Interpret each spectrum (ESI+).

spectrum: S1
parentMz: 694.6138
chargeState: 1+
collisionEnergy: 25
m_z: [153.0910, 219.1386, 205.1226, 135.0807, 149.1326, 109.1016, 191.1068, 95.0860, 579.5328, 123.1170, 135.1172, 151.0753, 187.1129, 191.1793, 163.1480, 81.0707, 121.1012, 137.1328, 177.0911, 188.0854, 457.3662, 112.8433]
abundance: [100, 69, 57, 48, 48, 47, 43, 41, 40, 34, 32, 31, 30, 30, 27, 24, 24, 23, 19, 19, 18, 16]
ann: ["C9H13O2+", "C14H19O2+", "C13H17O2+", "C9H11O+", "C11H17+", "C8H13+", "C12H15O2+", "C7H11+", null, "C9H15+", "C10H15+", "C9H11O2+", "C13H15O+", null, "C12H19+", "C6H9+", "C9H13+", "C10H17+", "C11H13O2+", null, null, null]
ID: Likely formula C46H76O3 ([M+NH4]+, ion C46H80NO3+). Class: Prenol lipids. RT 15.6 min.
Chance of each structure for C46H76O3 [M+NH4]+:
  CCCCCCCCCCCCCCCCCC(=O)Oc1cc2c(c(C)c1C)OC(C)(CCC=C(C)CCC=C(C)CCC=C(C)C)CC2 (in silico): 11%
  none of these: 89%

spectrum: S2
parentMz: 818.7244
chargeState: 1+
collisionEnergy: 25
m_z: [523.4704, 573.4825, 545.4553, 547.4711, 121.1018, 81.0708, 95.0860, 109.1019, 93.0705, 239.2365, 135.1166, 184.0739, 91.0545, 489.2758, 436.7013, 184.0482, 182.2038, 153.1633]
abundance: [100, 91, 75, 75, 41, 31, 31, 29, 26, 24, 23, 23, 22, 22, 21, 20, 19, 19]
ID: Composition C51H96NO6+; not identified further. RT 15.7 min.

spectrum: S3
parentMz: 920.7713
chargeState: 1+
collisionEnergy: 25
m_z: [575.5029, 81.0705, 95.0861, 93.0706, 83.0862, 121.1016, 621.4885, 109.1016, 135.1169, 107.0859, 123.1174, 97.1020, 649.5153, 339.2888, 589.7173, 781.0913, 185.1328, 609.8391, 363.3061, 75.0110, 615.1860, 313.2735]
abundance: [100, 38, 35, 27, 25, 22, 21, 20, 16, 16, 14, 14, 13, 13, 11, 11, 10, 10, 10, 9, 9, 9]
ann: [null, "C6H9+", "C7H11+", "C7H9+", "C6H11+", "C9H13+", null, "C8H13+", "C10H15+", "C8H11+", "C9H15+", "C7H13+", null, null, null, null, "C14H17+", null, "C27H39+", null, null, null]
ID: Composition C59H102NO6+; not identified further. RT 15.7 min.

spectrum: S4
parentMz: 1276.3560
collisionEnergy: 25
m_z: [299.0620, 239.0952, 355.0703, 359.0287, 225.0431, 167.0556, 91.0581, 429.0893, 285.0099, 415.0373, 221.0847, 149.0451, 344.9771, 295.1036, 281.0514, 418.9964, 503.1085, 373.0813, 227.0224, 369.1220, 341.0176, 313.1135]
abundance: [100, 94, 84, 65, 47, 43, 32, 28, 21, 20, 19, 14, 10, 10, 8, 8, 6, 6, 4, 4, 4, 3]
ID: Reads as siloxane background ion. RT 15.8 min.

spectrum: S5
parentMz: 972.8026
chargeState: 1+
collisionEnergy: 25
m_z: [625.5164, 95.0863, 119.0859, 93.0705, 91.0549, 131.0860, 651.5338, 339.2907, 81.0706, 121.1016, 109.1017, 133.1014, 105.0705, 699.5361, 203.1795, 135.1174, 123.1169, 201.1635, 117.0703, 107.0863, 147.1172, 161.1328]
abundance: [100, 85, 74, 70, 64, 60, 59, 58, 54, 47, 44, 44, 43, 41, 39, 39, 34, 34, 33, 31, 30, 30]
ann: [null, "C7H11+", "C9H11+", "C7H9+", "C7H7+", "C10H11+", null, "C21H39O3+", "C6H9+", "C9H13+", "C8H13+", "C10H13+", "C8H9+", "C47H71O4+", "C15H23+", "C10H15+", "C9H15+", null, "C9H9+", "C8H11+", "C11H15+", "C12H17+"]
ID: Composition C63H106NO6+; not identified further. RT 15.8 min.

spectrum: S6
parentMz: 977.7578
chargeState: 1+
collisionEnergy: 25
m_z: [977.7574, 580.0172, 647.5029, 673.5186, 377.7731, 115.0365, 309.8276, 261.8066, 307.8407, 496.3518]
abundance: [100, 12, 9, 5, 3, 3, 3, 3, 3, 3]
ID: Composition C63H102NaO6+; not identified further. This ion alone may not settle the call. RT 15.8 min.

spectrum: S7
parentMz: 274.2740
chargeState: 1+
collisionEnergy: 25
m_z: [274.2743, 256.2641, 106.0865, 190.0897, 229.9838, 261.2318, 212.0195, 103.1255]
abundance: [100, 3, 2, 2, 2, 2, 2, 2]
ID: Composition C16H36NO2+; not identified further. RT 15.9 min.

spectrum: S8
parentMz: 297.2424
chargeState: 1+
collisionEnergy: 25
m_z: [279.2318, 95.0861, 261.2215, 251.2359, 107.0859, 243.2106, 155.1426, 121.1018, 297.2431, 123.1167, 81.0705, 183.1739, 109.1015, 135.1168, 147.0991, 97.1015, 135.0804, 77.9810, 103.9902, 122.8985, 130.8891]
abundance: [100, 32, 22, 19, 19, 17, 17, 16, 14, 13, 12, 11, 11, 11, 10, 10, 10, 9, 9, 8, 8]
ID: Composition C18H33O3+; not identified further. RT 15.9 min.

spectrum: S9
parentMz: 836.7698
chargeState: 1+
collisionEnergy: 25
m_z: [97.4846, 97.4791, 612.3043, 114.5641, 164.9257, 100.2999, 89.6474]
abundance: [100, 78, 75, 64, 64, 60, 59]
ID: Tentative composition C52H102NO6+. This scan alone may not settle the call. Some main peaks are unassigned, so the spectrum may be mixed. RT 16.0 min.

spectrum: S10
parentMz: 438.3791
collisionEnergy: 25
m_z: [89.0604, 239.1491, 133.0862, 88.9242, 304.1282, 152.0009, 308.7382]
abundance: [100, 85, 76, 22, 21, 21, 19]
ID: Likely formula C23H48O6 ([M+NH4]+, ion C23H52NO6+). RT 16.0 min.
Chance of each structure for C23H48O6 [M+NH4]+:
  2-[2-[2-[2-(2-tridecoxyethoxy)ethoxy]ethoxy]ethoxy]ethanol, CCCCCCCCCCCCCOCCOCCOCCOCCOCCO: 15%
  CCCCCCCCCCCC(C)OCCOCCOCCOCCOCCO (in silico): 5%
  none of these: 80%

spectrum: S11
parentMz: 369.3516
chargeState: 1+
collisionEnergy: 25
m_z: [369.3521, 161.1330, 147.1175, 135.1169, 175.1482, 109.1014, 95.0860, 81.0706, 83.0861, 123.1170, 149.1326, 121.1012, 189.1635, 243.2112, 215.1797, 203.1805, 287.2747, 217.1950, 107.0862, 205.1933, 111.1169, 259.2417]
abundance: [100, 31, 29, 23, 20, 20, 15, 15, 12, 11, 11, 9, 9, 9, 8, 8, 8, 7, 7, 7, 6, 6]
ann: ["precursor", "C12H17+", "C11H15+", "C10H15+", "C13H19+", "C8H13+", "C7H11+", "C6H9+", "C6H11+", "C9H15+", "C11H17+", "C9H13+", null, "C18H27+", "C16H23+", "C15H23+", "C21H35+ (loss of C6H10)", null, "C8H11+", null, "C8H15+", null]
ID: [M+H-H2O]+ of C27H46O; best candidate, uncertain: Cholesterol, CC(C)CCCC(C)C1CCC2C3CC=C4CC(O)CCC4(C)C3CCC12C. RT 16.0 min.
Chance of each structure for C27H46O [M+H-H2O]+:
  Cholesterol, CC(C)CCCC(C)C1CCC2C3CC=C4CC(O)CCC4(C)C3CCC12C: 52%
  none of these: 48%

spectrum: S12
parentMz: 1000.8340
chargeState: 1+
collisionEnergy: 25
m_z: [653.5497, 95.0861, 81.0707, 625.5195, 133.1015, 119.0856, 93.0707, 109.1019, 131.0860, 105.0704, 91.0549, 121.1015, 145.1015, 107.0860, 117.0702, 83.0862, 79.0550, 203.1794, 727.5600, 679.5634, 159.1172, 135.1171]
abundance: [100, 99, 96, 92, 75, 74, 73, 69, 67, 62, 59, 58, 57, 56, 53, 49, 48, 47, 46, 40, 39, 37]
ann: [null, "C7H11+", "C6H9+", null, "C10H13+", "C9H11+", "C7H9+", "C8H13+", "C10H11+", "C8H9+", "C7H7+", "C9H13+", "C11H13+", "C8H11+", "C9H9+", "C6H11+", "C6H7+", null, null, null, "C12H15+", "C10H15+"]
ID: Composition C65H110NO6+; not identified further. RT 16.1 min.

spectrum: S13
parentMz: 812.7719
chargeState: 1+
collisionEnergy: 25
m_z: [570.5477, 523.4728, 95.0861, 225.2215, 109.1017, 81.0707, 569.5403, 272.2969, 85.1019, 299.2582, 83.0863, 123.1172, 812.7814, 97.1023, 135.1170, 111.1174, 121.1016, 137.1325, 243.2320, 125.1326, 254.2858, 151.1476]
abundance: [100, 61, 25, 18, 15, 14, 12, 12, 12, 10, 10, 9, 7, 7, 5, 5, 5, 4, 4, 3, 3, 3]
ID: Fragments with one fitting formula: 123.1172 C9H15+, 109.1017 C8H13+, 95.0861 C7H11+, 85.1019 C6H13+, 83.0863 C6H11+, 81.0707 C6H9+. No formula scored well. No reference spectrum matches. RT 16.3 min.

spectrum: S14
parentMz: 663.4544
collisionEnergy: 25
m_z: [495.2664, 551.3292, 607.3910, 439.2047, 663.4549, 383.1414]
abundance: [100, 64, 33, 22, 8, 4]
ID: [M+H]+ of C42H63O4P, probably Tris(2,4-di-tert-butylphenyl)phosphate, CC(C)(C)c1ccc(OP(=O)(Oc2ccc(C(C)(C)C)cc2C(C)(C)C)Oc2ccc(C(C)(C)C)cc2C(C)(C)C)c(C(C)(C)C)c1. RT 16.3 min.

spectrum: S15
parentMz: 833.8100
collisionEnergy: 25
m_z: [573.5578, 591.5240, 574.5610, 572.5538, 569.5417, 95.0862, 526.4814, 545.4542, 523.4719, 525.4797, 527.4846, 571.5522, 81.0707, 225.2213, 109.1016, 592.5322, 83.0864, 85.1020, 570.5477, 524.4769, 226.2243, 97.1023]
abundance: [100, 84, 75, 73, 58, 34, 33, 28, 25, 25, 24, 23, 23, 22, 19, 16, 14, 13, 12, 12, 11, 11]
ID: Fragments with one fitting formula: 109.1016 C8H13+, 95.0862 C7H11+, 85.1020 C6H13+, 83.0864 C6H11+, 81.0707 C6H9+. No formula scored well. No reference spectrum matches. The spectrum may be mixed. RT 16.3 min.

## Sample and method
Sample origin: Homo sapiens
MS platform: Thermo Q Exactive Orbitrap
Sample: a blank or control run
Sample: method: positive ion mode; strain: RCC4; material: renal cancer cells; medium: DMEM with 10% fetal bovine serum; extract: methanol-chloroform lipid extraction; genotype: control shRNA (shNC)
Title: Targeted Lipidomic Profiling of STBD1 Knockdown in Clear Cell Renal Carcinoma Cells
